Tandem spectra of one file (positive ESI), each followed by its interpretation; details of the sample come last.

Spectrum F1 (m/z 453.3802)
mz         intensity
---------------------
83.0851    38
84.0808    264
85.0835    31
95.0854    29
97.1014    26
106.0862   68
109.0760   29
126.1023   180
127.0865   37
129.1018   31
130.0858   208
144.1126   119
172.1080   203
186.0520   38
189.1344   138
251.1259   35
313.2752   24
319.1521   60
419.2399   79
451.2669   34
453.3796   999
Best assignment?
A weak lead: FA 18:1 amide of homoarginine, C25H48N4O3, [M+H]+. Observed at 9.9 min.
Fragment ions: 453.3796: precursor; 189.1344: C7H17N4O2+; 172.1080: C7H14N3O2+; 144.1126: C6H14N3O+; 130.0858: C6H12NO2+; 129.1018: C6H13N2O+; 127.0865: C6H11N2O+; 126.1023: C6H12N3+; 109.0760: C6H9N2+; 106.0862: C4H12NO2+; 97.1014: C7H13+; 95.0854: C7H11+; 84.0808: C5H10N+; 83.0851: C6H11+

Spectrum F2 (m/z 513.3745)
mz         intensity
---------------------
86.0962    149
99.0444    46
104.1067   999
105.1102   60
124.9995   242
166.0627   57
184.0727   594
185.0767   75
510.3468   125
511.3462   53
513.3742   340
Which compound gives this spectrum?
Ion C25H55NO7P+, likely [M+H]+ of C25H54NO7P; structure open. The selected precursor is its M+1 isotope peak. Observed at 9.5 min.

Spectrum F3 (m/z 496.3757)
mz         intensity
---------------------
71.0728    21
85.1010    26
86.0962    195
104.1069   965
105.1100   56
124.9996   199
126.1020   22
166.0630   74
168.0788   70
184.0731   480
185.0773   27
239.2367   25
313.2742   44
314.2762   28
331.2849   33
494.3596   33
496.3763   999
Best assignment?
Probably LPC O-17:0, C25H54NO6P, as [M+H]+. Observed at 10.9 min.
Fragment ions: 496.3763: precursor; 313.2742: C19H37O3+; 184.0731: C5H15NO4P+; 168.0788: C5H15NO3P+; 166.0630: C5H13NO3P+; 124.9996: C2H6O4P+; 104.1069: C5H14NO+; 86.0962: C5H12N+

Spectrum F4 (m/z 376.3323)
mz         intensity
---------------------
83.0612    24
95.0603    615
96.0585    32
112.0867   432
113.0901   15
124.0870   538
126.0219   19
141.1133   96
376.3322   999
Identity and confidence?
A weak lead: FA 18:1 amide of histamine, C23H41N3O, [M+H]+. Observed at 10.0 min.
Fragment ions: 376.3322: precursor; 124.0870: C6H10N3+; 112.0867: C5H10N3+; 95.0603: C5H7N2+

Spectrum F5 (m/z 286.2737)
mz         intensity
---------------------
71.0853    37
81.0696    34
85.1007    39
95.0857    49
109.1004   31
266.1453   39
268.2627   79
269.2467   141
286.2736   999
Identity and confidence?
[M+H]+ of C17H35NO2; probably Pentadecanoyl Ethanolamide, CCCCCCCCCCCCCCC(=O)NCCO or a near isomer. Class: Organonitrogen compounds. Observed at 11.5 min.
Ranked candidates for C17H35NO2 [M+H]+: Pentadecanoyl Ethanolamide, CCCCCCCCCCCCCCC(=O)NCCO (12%); none of these (88%)
Fragment ions: 286.2736: precursor; 269.2467: C17H33O2+; 268.2627: C17H34NO+; 109.1004: C8H13+; 95.0857: C7H11+; 85.1007: C6H13+; 81.0696: C6H9+; 71.0853: C5H11+

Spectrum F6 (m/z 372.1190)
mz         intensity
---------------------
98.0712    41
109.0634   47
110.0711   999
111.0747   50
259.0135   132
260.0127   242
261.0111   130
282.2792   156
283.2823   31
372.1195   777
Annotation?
Ranked ion formulas (unconfirmed): C18H18N3O6+, score 0.26. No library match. Observed at 11.5 min.

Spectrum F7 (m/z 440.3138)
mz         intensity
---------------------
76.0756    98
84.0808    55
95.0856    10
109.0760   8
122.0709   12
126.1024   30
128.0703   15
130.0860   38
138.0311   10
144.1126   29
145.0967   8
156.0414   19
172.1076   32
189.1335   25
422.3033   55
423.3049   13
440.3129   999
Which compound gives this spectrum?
Neutral losses: H2O to 422.3033. Low-mass fragments fit 145.0967 C6H13N2O2+, 144.1126 C6H14N3O+, 122.0709 C6H8N3+, 109.0760 C6H9N2+, 95.0856 C7H11+, 84.0808 C5H10N+, 76.0756 C3H10NO+. Commonly read as 84.0808 (lysine or pipecolate immonium), though other structures fit. Formula: undetermined. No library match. Observed at 9.2 min.

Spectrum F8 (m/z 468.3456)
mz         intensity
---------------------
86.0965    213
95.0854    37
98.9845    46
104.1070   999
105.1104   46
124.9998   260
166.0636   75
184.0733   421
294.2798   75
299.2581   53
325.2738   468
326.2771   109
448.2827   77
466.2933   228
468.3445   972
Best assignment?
Probably LPC O-15:0, C23H50NO6P, as [M+H]+. Observed at 9.3 min.
Fragment ions: 468.3445: precursor; 325.2738: C20H37O3+; 299.2581: C18H35O3+; 184.0733: C5H15NO4P+; 124.9998: C2H6O4P+; 104.1070: C5H14NO+; 98.9845: H4O4P+; 86.0965: C5H12N+

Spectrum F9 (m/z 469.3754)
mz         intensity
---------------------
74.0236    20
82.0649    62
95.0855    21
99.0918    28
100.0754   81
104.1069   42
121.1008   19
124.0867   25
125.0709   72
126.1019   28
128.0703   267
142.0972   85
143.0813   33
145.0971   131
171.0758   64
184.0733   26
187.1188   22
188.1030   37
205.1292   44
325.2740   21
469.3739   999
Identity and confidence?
Low-mass fragments fit 171.0758 C7H11N2O3+, 145.0971 C6H13N2O2+, 143.0813 C6H11N2O2+, 126.1019 C6H12N3+, 125.0709 C6H9N2O+, 121.1008 C9H13+, 104.1069 C5H14NO+, 99.0918 C5H11N2+, 95.0855 C7H11+, 82.0649 C5H8N+, 74.0236 C2H4NO2+. Commonly read as 104.1069 (choline), though other structures fit. Ranked ion formulas (unconfirmed): C25H49N4O4+, score 0.30. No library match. Observed at 9.4 min.

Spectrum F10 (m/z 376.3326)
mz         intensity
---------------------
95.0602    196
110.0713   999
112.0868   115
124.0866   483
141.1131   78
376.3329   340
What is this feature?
A weak lead: FA 18:1 amide of histamine, C23H41N3O, [M+H]+. This scan alone may not settle the call. Observed at 10.6 min.
Fragment ions: 376.3329: precursor; 124.0866: C6H10N3+; 112.0868: C5H10N3+; 110.0713: C5H8N3+; 95.0602: C5H7N2+

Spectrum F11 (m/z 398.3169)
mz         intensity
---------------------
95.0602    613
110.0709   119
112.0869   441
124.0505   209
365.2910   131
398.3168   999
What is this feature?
Probably FA 20:4 amide of histamine, C25H39N3O, as [M+H]+. Observed at 9.3 min.
Fragment ions: 398.3168: precursor; 124.0505: C5H6N3O+; 112.0869: C5H10N3+; 110.0709: C5H8N3+; 95.0602: C5H7N2+

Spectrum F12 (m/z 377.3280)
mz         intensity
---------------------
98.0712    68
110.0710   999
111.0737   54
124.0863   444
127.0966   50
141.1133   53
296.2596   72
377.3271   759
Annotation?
Ranked ion formulas (unconfirmed): C22H41N4O+, score 0.65. Top candidate: [M+H]+ of C22H40N4O. If C22H41N4O+: peaks explained: 141.1133 C6H13N4+, 127.0966 C5H11N4+, 124.0863 C6H10N3+, 110.0710 C5H8N3+, 98.0712 C4H8N3+. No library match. Observed at 9.7 min.

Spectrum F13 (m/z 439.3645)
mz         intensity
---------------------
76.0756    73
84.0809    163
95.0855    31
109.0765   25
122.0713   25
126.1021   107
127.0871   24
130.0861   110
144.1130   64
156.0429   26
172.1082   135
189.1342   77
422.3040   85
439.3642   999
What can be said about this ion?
Ion C24H47N4O3+, likely [M+H]+ of C24H46N4O3; structure open. Class: Carboxylic acids and derivatives. Observed at 9.2 min.
Fragment ions: 439.3642: precursor; 189.1342: C7H17N4O2+; 172.1082: C7H14N3O2+; 144.1130: C6H14N3O+; 130.0861: C6H12NO2+; 127.0871: C6H11N2O+; 126.1021: C6H12N3+; 122.0713: C6H8N3+; 109.0765: C6H9N2+; 95.0855: C7H11+; 84.0809: C5H10N+; 76.0756: C3H10NO+

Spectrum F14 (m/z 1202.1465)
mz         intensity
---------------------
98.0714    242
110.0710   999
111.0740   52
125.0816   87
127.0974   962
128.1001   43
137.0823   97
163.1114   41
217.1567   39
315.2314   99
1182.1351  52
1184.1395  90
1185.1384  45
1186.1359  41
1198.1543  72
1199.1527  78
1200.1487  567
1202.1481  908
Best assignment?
Low-mass fragments fit 127.0974 C5H11N4+, 125.0816 C5H9N4+, 110.0710 C5H8N3+. Commonly read as 110.0710 (histidine immonium), though other structures fit. Formula: undetermined. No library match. Observed at 9.9 min.

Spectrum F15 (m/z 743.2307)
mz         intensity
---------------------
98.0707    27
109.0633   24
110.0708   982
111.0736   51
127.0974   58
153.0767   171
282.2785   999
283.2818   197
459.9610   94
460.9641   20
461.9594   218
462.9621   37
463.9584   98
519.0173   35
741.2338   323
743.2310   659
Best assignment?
Low-mass fragments fit 127.0974 C5H11N4+, 110.0708 C5H8N3+. Commonly read as 110.0708 (histidine immonium), though other structures fit. Formula: undetermined. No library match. Observed at 11.5 min.

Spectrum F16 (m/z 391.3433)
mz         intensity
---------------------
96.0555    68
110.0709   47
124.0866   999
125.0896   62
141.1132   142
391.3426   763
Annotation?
Ion formula probably C23H43N4O+. Observed at 9.6 min.
Ranked candidates for C23H42N4O [M+H]+: CCCCCCC=CCCCCCCCCC(=O)NCCCc1cnc(N)[nH]1 (in silico) (14%); none of these (86%)
Fragment ions: 391.3426: precursor; 141.1132: C6H13N4+; 124.0866: C6H10N3+; 110.0709: C5H8N3+; 96.0555: C4H6N3+

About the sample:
Species: Iotrochota (sponge)
Preparation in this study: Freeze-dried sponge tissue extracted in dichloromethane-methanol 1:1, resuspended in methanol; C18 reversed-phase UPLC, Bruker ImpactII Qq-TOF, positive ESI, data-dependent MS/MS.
Setting: Solomon Islands
Method: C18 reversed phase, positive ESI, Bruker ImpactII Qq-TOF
Extract: dichloromethane-methanol (1:1)
Material: frozen sponge tissue
Project: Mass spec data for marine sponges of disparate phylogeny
Keywords: Marine sponge, Natural products
Accession: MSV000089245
